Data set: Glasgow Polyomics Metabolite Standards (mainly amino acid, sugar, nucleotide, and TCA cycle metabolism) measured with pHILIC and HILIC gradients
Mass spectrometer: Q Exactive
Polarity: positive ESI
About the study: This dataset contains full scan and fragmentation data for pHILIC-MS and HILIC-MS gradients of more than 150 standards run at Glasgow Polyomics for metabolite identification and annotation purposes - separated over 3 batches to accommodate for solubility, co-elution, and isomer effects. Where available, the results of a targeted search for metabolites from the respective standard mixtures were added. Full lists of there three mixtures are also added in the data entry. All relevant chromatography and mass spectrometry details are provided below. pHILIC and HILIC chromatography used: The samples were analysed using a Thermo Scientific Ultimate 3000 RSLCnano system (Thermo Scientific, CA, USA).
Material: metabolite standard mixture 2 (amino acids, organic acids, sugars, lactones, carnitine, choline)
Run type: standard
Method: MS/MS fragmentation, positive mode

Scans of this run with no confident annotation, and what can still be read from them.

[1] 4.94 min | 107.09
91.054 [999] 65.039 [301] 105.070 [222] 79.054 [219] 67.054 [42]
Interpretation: No confident match or formula.

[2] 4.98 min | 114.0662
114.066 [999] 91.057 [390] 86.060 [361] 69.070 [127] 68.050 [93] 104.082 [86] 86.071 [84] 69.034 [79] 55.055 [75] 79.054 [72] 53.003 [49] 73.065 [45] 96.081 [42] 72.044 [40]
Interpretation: Low-mass fragments fit 86.071 C3H8N3+, 86.060 C4H8NO+, 69.070 C5H9+, 69.034 C4H5O+, 68.050 C4H6N+.

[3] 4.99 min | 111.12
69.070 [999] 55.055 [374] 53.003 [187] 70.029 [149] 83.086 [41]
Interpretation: No confident match or formula.

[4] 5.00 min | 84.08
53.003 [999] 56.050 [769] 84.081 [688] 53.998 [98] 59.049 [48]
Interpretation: Low-mass fragments fit 56.050 C3H6N+.

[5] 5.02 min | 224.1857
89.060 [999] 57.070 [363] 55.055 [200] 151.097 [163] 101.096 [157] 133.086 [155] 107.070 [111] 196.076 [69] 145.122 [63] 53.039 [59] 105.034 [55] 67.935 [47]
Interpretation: Low-mass fragments fit 151.097 C6H15O4+, 107.070 C4H11O3+.

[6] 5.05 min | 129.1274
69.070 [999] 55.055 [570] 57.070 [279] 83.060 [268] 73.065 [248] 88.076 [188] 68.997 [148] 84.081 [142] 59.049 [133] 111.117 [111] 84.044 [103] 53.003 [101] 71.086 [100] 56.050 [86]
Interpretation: Low-mass fragments fit 84.081 C5H10N+, 73.065 C4H9O+, 69.070 C5H9+, 57.070 C4H9+, 55.055 C4H7+.

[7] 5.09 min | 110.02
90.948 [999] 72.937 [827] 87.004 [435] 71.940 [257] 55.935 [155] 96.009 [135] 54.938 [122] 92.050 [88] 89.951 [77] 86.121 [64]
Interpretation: Likely inorganic or metal-containing ion.

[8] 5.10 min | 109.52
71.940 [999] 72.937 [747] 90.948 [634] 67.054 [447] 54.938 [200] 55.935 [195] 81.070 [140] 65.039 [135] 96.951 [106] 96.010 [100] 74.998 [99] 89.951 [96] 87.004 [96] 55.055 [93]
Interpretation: Likely inorganic or metal-containing ion.

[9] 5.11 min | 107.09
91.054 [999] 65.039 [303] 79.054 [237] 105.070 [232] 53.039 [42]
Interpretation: No annotation.

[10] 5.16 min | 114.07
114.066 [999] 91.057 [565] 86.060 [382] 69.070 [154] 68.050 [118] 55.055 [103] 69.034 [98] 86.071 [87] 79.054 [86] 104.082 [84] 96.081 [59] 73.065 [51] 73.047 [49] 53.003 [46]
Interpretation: No confident match or formula.

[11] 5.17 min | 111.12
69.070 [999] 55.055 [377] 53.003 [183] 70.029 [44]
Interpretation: Unassigned.

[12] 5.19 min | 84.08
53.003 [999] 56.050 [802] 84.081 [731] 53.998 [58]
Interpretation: Low-mass fragments fit 56.050 C3H6N+.

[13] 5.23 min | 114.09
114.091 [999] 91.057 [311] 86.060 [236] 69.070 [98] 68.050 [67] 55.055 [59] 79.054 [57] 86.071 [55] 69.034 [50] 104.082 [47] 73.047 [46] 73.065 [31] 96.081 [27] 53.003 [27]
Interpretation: Low-mass fragments fit 86.071 C3H8N3+, 86.060 C4H8NO+, 69.070 C5H9+, 68.050 C4H6N+, 55.055 C4H7+.

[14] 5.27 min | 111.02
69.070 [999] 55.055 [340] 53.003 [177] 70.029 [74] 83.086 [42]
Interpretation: No confident match or formula.

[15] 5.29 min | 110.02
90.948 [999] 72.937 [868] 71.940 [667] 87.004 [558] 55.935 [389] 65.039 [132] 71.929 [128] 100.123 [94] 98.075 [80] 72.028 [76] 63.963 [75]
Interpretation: Likely inorganic or metal-containing ion.

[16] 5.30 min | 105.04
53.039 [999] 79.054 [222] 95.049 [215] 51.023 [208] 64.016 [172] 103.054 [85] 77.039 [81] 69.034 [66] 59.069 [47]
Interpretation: Unknown.

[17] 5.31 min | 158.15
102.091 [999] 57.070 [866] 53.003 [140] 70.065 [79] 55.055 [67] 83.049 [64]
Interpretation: Unknown.

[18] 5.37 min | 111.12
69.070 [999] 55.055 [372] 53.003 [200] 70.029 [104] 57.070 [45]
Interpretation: No annotation.

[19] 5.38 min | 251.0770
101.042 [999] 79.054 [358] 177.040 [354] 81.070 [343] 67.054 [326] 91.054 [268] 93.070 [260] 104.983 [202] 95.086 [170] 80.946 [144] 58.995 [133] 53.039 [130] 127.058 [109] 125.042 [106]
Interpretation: Low-mass fragments fit 53.039 C4H5+.

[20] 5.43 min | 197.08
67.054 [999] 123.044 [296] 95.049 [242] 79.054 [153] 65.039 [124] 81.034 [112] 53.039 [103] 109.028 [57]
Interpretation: Low-mass fragments fit 123.044 C7H7O2+, 95.049 C6H7O+, 79.054 C6H7+, 67.054 C5H7+, 65.039 C5H5+.

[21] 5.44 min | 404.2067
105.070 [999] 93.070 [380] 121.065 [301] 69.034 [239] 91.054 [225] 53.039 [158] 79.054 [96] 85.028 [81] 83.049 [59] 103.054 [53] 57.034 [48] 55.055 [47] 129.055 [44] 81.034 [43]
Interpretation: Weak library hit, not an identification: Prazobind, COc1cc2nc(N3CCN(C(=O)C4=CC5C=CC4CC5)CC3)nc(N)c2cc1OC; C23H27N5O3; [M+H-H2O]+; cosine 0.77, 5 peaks. Low-mass fragments fit 121.065 C8H9O+, 105.070 C8H9+, 93.070 C7H9+, 91.054 C7H7+, 69.034 C4H5O+.

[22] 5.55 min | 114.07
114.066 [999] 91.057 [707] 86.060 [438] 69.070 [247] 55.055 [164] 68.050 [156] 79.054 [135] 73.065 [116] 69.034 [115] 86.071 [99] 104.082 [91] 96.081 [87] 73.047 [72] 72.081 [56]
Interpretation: Not annotated.

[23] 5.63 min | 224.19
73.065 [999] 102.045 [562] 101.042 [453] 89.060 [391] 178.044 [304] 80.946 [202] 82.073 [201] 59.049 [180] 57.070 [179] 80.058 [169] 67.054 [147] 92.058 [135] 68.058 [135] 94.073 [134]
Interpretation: Unknown.

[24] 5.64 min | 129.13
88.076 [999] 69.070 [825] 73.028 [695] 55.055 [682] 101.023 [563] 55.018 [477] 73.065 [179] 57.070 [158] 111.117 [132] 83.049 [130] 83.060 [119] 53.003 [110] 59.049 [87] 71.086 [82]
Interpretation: Unassigned.

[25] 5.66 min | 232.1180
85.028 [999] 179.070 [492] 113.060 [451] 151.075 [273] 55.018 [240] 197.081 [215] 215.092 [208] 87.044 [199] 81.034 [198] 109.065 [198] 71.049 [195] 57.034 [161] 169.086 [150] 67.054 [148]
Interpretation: Low-mass fragments fit 113.060 C6H9O2+, 87.044 C4H7O2+, 85.028 C4H5O2+, 81.034 C5H5O+, 55.018 C3H3O+.

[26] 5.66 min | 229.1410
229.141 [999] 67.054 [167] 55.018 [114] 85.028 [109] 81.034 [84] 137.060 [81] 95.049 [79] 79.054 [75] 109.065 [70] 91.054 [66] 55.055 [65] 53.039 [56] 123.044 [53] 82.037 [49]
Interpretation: Unassigned.

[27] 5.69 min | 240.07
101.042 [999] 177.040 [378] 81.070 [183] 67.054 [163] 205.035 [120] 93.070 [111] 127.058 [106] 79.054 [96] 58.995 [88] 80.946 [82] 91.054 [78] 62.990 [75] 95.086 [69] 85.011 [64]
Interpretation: Low-mass fragments fit 93.070 C7H9+, 91.054 C7H7+, 81.070 C6H9+, 79.054 C6H7+, 67.054 C5H7+.

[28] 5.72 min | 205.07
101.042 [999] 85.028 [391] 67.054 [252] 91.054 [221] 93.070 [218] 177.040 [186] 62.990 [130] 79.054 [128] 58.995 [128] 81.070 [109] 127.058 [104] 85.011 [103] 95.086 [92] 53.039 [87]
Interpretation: Low-mass fragments fit 93.070 C7H9+, 91.054 C7H7+, 85.028 C4H5O2+, 79.054 C6H7+, 67.054 C5H7+.

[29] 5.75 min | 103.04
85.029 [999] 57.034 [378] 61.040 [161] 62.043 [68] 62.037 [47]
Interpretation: Low-mass fragments fit 85.029 C4H5O2+, 57.034 C3H5O+.
